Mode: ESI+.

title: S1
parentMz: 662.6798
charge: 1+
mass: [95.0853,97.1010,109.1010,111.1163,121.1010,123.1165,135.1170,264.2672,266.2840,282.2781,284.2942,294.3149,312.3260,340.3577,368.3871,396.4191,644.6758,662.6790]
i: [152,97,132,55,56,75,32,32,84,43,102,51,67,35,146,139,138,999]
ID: Likely inorganic or metal-containing ion. This scan alone may not settle the call. Confidence 0.75. RT 64.7 min.

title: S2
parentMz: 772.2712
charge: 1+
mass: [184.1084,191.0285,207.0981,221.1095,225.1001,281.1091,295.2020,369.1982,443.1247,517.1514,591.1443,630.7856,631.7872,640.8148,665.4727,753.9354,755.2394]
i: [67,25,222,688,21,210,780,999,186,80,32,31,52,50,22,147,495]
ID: Likely siloxane background ion. This scan alone may not settle the call. Confidence 0.93. RT 65.6 min.

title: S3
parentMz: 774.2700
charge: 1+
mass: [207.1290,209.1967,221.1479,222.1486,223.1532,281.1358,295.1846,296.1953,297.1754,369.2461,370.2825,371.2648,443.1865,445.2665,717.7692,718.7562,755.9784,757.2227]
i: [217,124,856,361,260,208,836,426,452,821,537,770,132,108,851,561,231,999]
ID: Likely siloxane background ion. This scan alone may not settle the call. Confidence 0.93. RT 65.6 min.

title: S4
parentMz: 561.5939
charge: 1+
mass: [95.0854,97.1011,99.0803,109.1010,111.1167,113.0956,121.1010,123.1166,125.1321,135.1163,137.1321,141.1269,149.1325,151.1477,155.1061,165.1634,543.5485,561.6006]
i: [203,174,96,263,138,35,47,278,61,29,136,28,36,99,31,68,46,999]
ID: Small ions: 165.1634 C12H21+, 151.1477 C11H19+, 149.1325 C11H17+, 137.1321 C10H17+, 135.1163 C10H15+, 125.1321 C9H17+, 123.1166 C9H15+, 121.1010 C9H13+, 111.1167 C8H15+, 109.1010 C8H13+, 97.1011 C7H13+, 95.0854 C7H11+. Ranked ion formulas (unconfirmed): C39H77O+, score 0.41. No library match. RT 65.4 min.

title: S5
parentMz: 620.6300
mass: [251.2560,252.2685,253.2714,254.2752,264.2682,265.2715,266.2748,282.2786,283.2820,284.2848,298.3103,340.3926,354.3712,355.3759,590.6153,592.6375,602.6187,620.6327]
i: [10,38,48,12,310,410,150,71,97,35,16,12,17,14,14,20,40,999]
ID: Likely inorganic or metal-containing ion. This scan alone may not settle the call. Confidence 0.78. RT 65.3 min.

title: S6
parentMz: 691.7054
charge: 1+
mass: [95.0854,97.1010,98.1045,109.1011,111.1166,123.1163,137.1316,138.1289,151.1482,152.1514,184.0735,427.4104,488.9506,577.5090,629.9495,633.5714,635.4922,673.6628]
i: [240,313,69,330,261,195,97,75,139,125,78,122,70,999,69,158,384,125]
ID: Small ions: 151.1482 C11H19+, 137.1316 C10H17+, 123.1163 C9H15+, 111.1166 C8H15+, 109.1011 C8H13+, 97.1010 C7H13+, 95.0854 C7H11+. Formula: undetermined. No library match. RT 65.6 min.

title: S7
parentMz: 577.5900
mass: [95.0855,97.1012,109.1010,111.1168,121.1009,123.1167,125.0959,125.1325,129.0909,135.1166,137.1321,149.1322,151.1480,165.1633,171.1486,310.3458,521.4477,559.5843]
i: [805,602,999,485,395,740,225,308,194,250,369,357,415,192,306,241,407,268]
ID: C39H77O2+; most likely C39H76O2 as [M+H]+. No structure assigned. Confidence 0.79. RT 64.7 min.
Peak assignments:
m/z 95.0855 C7H11+
m/z 97.1012 C7H13+
m/z 109.1010 C8H13+
m/z 111.1168 C8H15+
m/z 121.1009 C9H13+
m/z 123.1167 C9H15+
m/z 125.0959 C8H13O+
m/z 125.1325 C9H17+
m/z 129.0909 C7H13O2+
m/z 135.1166 C10H15+
m/z 137.1321 C10H17+
m/z 149.1322 C11H17+
m/z 151.1480 C11H19+
m/z 165.1633 C12H21+

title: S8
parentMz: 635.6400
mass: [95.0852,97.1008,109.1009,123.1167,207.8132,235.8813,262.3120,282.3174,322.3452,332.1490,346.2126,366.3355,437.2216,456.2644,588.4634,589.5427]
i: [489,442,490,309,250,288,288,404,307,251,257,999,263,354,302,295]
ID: Small ions: 123.1167 C9H15+, 109.1009 C8H13+, 97.1008 C7H13+, 95.0852 C7H11+. Formula: undetermined. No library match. RT 65.4 min.

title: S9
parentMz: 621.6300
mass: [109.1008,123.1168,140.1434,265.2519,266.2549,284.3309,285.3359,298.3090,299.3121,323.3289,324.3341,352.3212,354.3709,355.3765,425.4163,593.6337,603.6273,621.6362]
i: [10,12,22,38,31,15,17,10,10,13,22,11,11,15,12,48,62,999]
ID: Neutral losses: CO to 593.6337. Small ions: 140.1434 C9H18N+, 123.1168 C9H15+, 109.1008 C8H13+. Formula: undetermined. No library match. RT 64.8 min.

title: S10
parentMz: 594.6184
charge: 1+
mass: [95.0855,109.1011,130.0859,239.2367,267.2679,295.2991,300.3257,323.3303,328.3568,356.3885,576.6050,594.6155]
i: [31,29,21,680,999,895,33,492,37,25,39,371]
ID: Likely inorganic or metal-containing ion. This scan alone may not settle the call. Confidence 0.78. RT 65.5 min.

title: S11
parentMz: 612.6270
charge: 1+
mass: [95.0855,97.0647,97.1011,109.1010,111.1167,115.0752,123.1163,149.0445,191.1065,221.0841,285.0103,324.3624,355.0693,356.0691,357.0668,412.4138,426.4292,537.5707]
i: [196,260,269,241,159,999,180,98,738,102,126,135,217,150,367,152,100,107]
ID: Small ions: 123.1163 C9H15+, 111.1167 C8H15+, 109.1010 C8H13+, 97.1011 C7H13+, 95.0855 C7H11+. Formula: undetermined. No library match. RT 65.5 min.

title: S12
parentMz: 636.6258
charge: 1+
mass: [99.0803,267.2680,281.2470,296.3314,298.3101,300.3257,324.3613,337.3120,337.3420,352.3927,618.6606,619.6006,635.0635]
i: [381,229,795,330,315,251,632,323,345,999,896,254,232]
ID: Tentative composition C41H82NO3+. This scan alone may not settle the call. Confidence 0.79. RT 65.2 min.
Peak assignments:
m/z 99.0803 C6H11O+
m/z 267.2680 C18H35O+
m/z 281.2470 C18H33O2+
m/z 296.3314 C20H42N+
m/z 298.3101 C19H40NO+
m/z 300.3257 C19H42NO+
m/z 324.3613 C22H46N+
m/z 352.3927 C24H50N+
m/z 619.6006 C41H79O3+ loss of NH3

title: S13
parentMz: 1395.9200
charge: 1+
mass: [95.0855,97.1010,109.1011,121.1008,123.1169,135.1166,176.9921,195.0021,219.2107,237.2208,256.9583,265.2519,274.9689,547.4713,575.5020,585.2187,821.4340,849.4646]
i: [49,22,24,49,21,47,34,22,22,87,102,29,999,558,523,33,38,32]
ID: C75H138NaO17P2+; most likely C75H138O17P2 as [M+Na]+. No structure assigned. Likely class: Glycerophospholipids. Confidence 0.82. RT 65.0 min.
Peak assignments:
m/z 95.0855 C7H11+
m/z 121.1008 C9H13+
m/z 135.1166 C10H15+
m/z 237.2208 C16H29O+
m/z 256.9583 C3H8NaO8P2+
m/z 274.9689 C3H10NaO9P2+

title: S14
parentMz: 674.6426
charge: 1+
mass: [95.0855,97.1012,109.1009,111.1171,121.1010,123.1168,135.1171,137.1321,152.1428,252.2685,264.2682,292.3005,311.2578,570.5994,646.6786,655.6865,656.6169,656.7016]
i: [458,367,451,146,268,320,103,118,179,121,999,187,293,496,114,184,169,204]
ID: Likely the lipid Cer 44:3;O2 (C44H83NO3, [M+H]+). Confidence 0.86. RT 64.6 min.
Peak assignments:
m/z 95.0855 C7H11+
m/z 97.1012 C7H13+
m/z 109.1009 C8H13+
m/z 111.1171 C8H15+
m/z 121.1010 C9H13+
m/z 123.1168 C9H15+
m/z 135.1171 C10H15+
m/z 137.1321 C10H17+
m/z 152.1428 C10H18N+
m/z 252.2685 C17H34N+
m/z 264.2682 C18H34N+
m/z 292.3005 C20H38N+
m/z 311.2578 C19H35O3+
m/z 570.5994 C40H76N+

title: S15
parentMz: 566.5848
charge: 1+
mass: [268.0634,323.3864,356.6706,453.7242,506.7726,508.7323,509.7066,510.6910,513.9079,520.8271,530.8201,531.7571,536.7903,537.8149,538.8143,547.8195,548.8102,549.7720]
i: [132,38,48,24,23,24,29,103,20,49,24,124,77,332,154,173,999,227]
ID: Composition C37H76NO2+; not identified further. This scan alone may not settle the call. RT 65.1 min.

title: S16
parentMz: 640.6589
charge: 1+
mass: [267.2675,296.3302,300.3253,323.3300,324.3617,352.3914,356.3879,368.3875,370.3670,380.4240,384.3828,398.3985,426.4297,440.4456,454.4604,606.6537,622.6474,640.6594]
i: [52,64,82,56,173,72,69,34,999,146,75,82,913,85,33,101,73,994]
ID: Tentative composition C41H86NO3+. Confidence 0.81. RT 65.2 min.
Peak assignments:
m/z 267.2675 C18H35O+
m/z 296.3302 C20H42N+
m/z 300.3253 C19H42NO+
m/z 323.3300 C22H43O+
m/z 324.3617 C22H46N+
m/z 352.3914 C24H50N+
m/z 356.3879 C23H50NO+
m/z 370.3670 C23H48NO2+
m/z 380.4240 C26H54N+
m/z 384.3828 C24H50NO2+
m/z 398.3985 C25H52NO2+
m/z 426.4297 C27H56NO2+
m/z 440.4456 C28H58NO2+
m/z 622.6474 C41H84NO2+ loss of H2O
m/z 640.6594 C41H86NO3+ (precursor)

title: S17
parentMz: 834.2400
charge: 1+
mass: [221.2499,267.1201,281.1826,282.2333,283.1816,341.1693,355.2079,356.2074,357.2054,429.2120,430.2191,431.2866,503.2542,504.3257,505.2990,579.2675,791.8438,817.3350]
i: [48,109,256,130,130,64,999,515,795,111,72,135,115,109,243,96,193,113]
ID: Likely siloxane background ion. This scan alone may not settle the call. Confidence 0.93. RT 65.4 min.

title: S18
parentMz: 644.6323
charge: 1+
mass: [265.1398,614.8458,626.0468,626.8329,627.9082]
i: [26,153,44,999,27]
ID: Composition C43H82NO2+; not identified further. This scan alone may not settle the call. Much of the strong signal is not assigned to this ion. RT 65.1 min.

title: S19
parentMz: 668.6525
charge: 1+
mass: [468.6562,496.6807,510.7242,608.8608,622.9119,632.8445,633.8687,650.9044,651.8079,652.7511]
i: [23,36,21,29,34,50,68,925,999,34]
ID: Composition C42H86NO4+; not identified further. This scan alone may not settle the call. Much of the strong signal is not assigned to this ion. RT 65.1 min.

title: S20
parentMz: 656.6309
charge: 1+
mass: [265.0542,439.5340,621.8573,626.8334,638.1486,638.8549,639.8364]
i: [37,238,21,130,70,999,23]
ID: Tentative composition C44H82NO2+. This scan alone may not settle the call. Much of the strong signal is not assigned to this ion. RT 64.6 min.

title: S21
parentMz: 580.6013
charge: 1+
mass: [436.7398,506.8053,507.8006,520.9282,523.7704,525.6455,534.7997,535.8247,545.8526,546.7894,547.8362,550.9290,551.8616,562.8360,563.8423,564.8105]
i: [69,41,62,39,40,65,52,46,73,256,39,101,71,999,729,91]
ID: Composition C38H78NO2+; not identified further. This scan alone may not settle the call. RT 64.8 min.

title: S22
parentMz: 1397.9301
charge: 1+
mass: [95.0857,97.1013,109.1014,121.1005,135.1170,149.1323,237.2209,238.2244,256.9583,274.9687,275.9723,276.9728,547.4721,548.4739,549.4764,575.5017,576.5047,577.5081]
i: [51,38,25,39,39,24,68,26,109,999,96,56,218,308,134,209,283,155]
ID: Tentative composition C75H138NaO17P2+. What was isolated is the M+2 isotope of that ion. RT 65.1 min.

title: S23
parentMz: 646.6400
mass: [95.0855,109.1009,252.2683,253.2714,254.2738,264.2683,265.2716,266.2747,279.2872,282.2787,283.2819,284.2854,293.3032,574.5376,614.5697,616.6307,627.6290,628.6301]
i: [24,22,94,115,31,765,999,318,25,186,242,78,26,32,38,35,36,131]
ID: Tentative composition C43H82NO2+. What was isolated is the M+2 isotope of that ion. RT 65.2 min.

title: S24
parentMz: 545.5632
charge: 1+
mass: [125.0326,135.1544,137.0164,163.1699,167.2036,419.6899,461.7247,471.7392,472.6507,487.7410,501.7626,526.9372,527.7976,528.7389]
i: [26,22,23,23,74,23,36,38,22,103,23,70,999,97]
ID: Composition C38H73O+; not identified further. Another ion of the same compound would help confirm this. RT 64.8 min.

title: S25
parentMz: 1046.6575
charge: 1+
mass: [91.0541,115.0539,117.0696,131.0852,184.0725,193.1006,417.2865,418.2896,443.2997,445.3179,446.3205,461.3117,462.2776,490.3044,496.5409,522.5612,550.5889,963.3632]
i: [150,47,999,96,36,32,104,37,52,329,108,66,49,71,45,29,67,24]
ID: Small ions: 131.0852 C10H11+, 117.0696 C9H9+, 91.0541 C7H7+. Commonly read as 91.0541 (benzyl or tropylium), though other structures fit. Formula: undetermined. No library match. RT 64.9 min.

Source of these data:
Organism: Homo sapiens
MS platform: LTQ Orbitrap Velos
Preparation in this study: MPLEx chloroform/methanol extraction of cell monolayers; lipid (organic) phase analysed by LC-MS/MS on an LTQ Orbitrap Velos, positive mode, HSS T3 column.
Treatment: icMERS-CoV infection
Method: lipidomics LC-MS/MS positive mode, HSS T3 column, LTQ Orbitrap Velos
Time: 48 h
Material: primary human airway epithelial cells
Title: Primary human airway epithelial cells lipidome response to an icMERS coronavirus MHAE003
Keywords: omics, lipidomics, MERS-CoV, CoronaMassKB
